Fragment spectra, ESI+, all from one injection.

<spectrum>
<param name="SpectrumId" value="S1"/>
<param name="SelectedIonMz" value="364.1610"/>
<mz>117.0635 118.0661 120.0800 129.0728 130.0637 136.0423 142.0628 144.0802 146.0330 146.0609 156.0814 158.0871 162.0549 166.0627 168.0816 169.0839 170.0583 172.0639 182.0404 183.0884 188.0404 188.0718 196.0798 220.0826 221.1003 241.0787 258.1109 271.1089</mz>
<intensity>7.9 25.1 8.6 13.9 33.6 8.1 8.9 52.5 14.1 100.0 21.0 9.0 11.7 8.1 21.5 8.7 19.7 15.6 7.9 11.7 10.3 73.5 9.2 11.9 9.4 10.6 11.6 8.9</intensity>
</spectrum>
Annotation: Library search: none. Formula: undetermined. Low-mass fragments fit 156.0814 C11H10N+, 144.0802 C10H10N+, 118.0661 C8H8N+. RT = 2.3 min

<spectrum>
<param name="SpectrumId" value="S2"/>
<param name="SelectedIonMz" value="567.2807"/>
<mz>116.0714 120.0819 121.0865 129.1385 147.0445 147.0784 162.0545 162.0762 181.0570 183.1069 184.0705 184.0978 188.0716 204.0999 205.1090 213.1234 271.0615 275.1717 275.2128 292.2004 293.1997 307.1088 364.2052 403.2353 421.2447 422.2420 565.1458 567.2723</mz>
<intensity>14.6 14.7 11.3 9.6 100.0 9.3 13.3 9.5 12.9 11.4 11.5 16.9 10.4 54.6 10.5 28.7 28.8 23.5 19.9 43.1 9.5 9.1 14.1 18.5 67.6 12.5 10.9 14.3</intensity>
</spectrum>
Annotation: C30H39N4O7+; most likely C30H38N4O7 as [M+H]+. No structure assigned. (p = 0.78). RT = 3.8 min.
Assigned peaks: 116.0714 C5H10NO2+; 120.0819 C8H10N+; 121.0865 C5H13O3+; 129.1385 C7H17N2+; 147.0445 C9H7O2+; 162.0545 C9H8NO2+; 162.0762 C6H12NO4+; 184.0978 C9H14NO3+; 188.0716 C11H10NO2+; 205.1090 C10H13N4O+; 213.1234 C10H17N2O3+; 275.1717 C11H23N4O4+; 275.2128 C17H27N2O+; 292.2004 C16H26N3O2+; 293.1997 C20H25N2+; 307.1088 C18H15N2O3+; 364.2052 C27H26N+; 403.2353 C21H31N4O4+; 421.2447 C21H33N4O5+
Ranked candidates for C30H38N4O7 [M+H]+: NC(CCC(=O)NCCCNCCCCN(C(=O)C=Cc1ccc(O)cc1)C(=O)C=Cc1ccc(O)cc1)C(=O)O (in silico): 0.10; none of these: 0.90

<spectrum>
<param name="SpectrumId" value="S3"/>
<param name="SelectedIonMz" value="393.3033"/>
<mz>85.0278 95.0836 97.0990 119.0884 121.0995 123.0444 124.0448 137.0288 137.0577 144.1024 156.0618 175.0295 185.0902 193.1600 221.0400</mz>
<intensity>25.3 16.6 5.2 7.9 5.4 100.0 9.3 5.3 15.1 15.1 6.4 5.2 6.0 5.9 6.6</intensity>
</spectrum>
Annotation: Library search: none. Formula: undetermined. Low-mass fragments fit 144.1024 C7H14NO2+, 123.0444 C7H7O2+, 85.0278 C4H5O2+. RT = 7.1 min

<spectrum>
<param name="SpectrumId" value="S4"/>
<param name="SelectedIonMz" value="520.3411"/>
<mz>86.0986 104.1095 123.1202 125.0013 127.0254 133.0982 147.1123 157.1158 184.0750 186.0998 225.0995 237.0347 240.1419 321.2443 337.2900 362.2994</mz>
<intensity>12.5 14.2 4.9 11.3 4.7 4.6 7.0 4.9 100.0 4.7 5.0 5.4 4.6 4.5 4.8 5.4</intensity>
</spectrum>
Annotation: Best ion formula, uncertain: C26H51NO7P+. A better scan would help confirm this. (p = 0.79). RT = 7.5 min.
Assigned peaks: 184.0750 C12H10NO+; 321.2443 C20H33O3+; 337.2900 C25H37+

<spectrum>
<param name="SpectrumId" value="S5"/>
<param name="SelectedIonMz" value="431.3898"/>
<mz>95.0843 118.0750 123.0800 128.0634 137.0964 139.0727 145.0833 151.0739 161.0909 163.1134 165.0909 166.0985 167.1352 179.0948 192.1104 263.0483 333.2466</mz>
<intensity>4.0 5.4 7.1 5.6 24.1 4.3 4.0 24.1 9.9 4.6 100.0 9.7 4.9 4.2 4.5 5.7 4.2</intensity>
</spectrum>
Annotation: [M+H]+ of C29H50O2; a weak lead is alpha-Tocopherol, Cc1c(C)c2c(c(C)c1O)CCC(C)(CCCC(C)CCCC(C)CCCC(C)C)O2 or something close to it. Class: Prenol lipids. A better scan would help confirm this. (p = 0.70). RT = 7.9 min.
Assigned peaks: 123.0800 C8H11O+; 137.0964 C9H13O+; 165.0909 C10H13O2+
Ranked candidates for C29H50O2 [M+H]+: alpha-Tocopherol, Cc1c(C)c2c(c(C)c1O)CCC(C)(CCCC(C)CCCC(C)CCCC(C)C)O2: 0.19; none of these: 0.81

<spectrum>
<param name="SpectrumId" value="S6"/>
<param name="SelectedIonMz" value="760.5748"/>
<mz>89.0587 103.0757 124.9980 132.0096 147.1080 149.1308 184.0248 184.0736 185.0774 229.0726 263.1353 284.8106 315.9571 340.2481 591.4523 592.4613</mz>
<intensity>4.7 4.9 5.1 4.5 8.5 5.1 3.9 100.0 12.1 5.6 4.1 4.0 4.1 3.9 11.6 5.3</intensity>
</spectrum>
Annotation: A weak lead: PC 34:2, C42H80NO8P, [M+H]+. The selected precursor is its M+2 isotope peak. (p = 0.60). RT = 8.5 min

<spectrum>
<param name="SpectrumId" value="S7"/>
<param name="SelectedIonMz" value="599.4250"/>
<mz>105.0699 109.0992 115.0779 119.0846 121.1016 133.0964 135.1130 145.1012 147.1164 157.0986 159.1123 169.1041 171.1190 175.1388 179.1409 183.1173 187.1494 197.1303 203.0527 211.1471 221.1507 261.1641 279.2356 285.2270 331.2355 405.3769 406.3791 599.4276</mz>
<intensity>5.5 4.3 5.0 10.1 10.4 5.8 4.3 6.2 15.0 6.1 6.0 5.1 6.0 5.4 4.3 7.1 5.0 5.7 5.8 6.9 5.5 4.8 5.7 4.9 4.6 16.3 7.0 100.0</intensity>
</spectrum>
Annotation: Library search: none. Formula: undetermined. Low-mass fragments fit 147.1164 C11H15+, 145.1012 C11H13+, 133.0964 C5H13N2O2+, 121.1016 C9H13+, 105.0699 C8H9+. RT = 9.5 min

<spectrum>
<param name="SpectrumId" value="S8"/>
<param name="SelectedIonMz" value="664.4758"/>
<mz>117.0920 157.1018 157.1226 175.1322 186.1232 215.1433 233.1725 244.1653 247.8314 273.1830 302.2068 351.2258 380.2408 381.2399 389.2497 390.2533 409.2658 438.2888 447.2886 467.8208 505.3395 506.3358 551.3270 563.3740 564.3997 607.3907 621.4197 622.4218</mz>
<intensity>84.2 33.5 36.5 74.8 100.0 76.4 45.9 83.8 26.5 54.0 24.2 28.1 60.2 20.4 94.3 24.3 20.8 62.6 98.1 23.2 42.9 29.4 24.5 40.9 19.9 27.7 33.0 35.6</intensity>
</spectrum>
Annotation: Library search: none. Formula: undetermined. Low-mass fragments fit 157.1018 C12H13+, 117.0920 C6H13O2+. RT = 11.8 min

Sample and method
Source: Mus musculus
MS platform: maXis
Preparation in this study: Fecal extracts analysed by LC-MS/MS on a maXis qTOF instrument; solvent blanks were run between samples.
Time: 24 hours
Material: feces
Method: maXis qTOF, LC-MS/MS
Treatment: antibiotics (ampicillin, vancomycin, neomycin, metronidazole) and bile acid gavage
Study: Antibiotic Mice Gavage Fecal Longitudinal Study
